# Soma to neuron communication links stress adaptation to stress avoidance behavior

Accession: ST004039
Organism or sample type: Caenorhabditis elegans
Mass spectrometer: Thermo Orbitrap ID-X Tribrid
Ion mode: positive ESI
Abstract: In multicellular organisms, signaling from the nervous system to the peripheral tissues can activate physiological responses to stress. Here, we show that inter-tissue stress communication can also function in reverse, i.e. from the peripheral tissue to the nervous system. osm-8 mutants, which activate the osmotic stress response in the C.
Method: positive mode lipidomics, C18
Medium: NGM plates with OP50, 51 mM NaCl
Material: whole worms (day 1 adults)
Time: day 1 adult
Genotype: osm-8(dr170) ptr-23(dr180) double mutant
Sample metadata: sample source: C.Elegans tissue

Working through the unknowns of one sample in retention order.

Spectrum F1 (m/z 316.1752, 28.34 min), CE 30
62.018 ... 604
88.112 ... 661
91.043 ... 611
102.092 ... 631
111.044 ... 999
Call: The ion is C15H26NO6+. A better scan would help confirm this. (p = 0.92) The spectrum may be mixed.
Peaks:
111.044 = C6H7O2+
102.092 = C5H12NO+
88.112 = C5H14N+

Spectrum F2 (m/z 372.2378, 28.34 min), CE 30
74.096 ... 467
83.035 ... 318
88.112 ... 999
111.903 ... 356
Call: Tentative composition C19H34NO6+. (p = 0.52) The spectrum may be mixed.
Peaks:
88.112 = C5H14N+
74.096 = C4H12N+

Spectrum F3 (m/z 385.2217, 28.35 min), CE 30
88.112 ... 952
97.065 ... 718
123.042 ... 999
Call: Tentative composition C20H33O7+. Another ion of the same compound would help confirm this. Much of the strong signal is not assigned to this ion. The spectrum may be mixed.

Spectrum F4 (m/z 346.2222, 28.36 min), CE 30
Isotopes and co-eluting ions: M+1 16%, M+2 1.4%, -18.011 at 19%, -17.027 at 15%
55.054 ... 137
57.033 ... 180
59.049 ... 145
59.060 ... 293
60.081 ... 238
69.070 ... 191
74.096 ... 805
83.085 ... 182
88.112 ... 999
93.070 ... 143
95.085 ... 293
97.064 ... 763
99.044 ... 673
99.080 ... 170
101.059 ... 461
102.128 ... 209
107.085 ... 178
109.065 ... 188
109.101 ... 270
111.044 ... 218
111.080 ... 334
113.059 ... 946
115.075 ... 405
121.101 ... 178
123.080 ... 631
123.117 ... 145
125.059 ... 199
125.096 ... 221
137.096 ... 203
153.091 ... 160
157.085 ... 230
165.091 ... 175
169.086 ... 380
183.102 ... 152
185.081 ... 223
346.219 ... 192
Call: Tentative composition C17H32NO6+. A better scan would help confirm this. (p = 0.87).
Peaks:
346.219 = C17H32NO6+ (precursor)
185.081 = C9H13O4+
183.102 = C10H15O3+
169.086 = C9H13O3+
165.091 = C10H13O2+
157.085 = C8H13O3+
153.091 = C9H13O2+
137.096 = C9H13O+
125.096 = C8H13O+
125.059 = C7H9O2+
123.117 = C9H15+
123.080 = C8H11O+
121.101 = C9H13+
115.075 = C6H11O2+
113.059 = C6H9O2+
111.080 = C7H11O+
111.044 = C6H7O2+
109.101 = C8H13+
109.065 = C7H9O+
107.085 = C8H11+
102.128 = C6H16N+
101.059 = C5H9O2+
99.080 = C6H11O+
99.044 = C5H7O2+
97.064 = C6H9O+
95.085 = C7H11+
93.070 = C7H9+
88.112 = C5H14N+
83.085 = C6H11+
74.096 = C4H12N+
69.070 = C5H9+
60.081 = C3H10N+
59.049 = C3H7O+
57.033 = C3H5O+
55.054 = C4H7+

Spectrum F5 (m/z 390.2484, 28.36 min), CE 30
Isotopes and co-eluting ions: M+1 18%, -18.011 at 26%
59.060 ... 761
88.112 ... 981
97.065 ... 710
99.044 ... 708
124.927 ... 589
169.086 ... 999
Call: Tentative composition C19H36NO7+. A better scan would help confirm this. (p = 0.83).
Peaks:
169.086 = C9H13O3+
99.044 = C5H7O2+
97.065 = C6H9O+
88.112 = C5H14N+

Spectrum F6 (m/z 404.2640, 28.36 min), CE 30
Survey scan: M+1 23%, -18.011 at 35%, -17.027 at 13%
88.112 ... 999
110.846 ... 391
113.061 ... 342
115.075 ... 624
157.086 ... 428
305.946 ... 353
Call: Tentative composition C20H38NO7+. A better scan would help confirm this. (p = 0.89).
Peaks:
157.086 = C8H13O3+
115.075 = C6H11O2+
88.112 = C5H14N+

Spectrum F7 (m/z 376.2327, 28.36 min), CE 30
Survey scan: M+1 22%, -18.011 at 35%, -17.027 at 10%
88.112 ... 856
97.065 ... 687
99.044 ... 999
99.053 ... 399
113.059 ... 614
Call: Tentative composition C18H34NO7+. A better scan would help confirm this. (p = 0.83).
Peaks:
113.059 = C6H9O2+
99.044 = C5H7O2+
97.065 = C6H9O+
88.112 = C5H14N+

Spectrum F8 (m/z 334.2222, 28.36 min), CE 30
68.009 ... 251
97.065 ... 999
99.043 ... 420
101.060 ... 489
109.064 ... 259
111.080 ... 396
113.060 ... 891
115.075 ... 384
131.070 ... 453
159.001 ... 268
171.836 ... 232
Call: Ion C16H32NO6+, likely [M+NH4]+ of C16H28O6; structure open. (p = 0.75) The spectrum may be mixed.
Peaks:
131.070 = C6H11O3+
115.075 = C6H11O2+
113.060 = C6H9O2+
111.080 = C7H11O+
109.064 = C7H9O+
101.060 = C5H9O2+
99.043 = C5H7O2+
97.065 = C6H9O+

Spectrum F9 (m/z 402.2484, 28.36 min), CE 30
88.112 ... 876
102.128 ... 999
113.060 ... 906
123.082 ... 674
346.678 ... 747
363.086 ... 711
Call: Tentative composition C20H36NO7+. A better scan would help confirm this. (p = 0.74) The spectrum may be mixed.
Peaks:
113.060 = C6H9O2+
102.128 = C6H16N+
88.112 = C5H14N+

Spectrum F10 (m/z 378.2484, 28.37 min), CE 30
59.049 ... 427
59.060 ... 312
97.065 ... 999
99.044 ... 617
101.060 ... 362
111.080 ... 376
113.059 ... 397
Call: Tentative composition C18H36NO7+. (p = 0.64) The spectrum may be mixed.
Peaks:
113.059 = C6H9O2+
111.080 = C7H11O+
101.060 = C5H9O2+
99.044 = C5H7O2+
97.065 = C6H9O+
59.049 = C3H7O+

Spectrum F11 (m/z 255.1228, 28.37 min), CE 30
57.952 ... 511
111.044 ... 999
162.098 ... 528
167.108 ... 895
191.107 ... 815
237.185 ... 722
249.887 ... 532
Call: Tentative composition C13H19O5+. A better scan would help confirm this. The spectrum may be mixed.

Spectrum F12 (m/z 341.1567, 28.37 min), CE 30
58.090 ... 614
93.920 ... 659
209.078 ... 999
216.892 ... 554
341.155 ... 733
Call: The ion is C15H26NaO7+. Another ion of the same compound would help confirm this. Much of the strong signal is not assigned to this ion. The spectrum may be mixed.

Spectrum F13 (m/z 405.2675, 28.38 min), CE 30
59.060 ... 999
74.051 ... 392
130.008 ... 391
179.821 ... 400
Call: Tentative composition C20H38NO7+. The selected precursor is its M+1 isotope peak. The spectrum may be mixed.

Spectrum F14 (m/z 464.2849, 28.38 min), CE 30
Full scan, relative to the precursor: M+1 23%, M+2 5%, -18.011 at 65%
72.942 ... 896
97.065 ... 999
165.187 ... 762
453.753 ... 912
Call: Tentative composition C22H42NO9+. Another ion of the same compound would help confirm this. Much of the strong signal is not assigned to this ion.

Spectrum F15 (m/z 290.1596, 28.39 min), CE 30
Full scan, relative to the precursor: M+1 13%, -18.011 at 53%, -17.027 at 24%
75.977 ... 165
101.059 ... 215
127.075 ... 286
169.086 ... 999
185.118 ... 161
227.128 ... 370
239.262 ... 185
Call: Ion C13H24NO6+, likely [M+NH4]+ of C13H20O6; structure open. (p = 0.83).
Peaks:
227.128 = C12H19O4+ (CH5NO2 lost)
185.118 = C10H17O3+
169.086 = C9H13O3+
127.075 = C7H11O2+
101.059 = C5H9O2+

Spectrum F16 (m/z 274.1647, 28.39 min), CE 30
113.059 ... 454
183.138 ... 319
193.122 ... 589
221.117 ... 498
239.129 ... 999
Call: The ion is C13H24NO5+. (p = 0.96) The spectrum may be mixed.
Peaks:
221.117 = C13H17O3+ (2 H2O + NH3 lost)
193.122 = C12H17O2+ (CH7NO3 lost)
183.138 = C11H19O2+ (C2H5NO3 lost)
113.059 = C6H9O2+
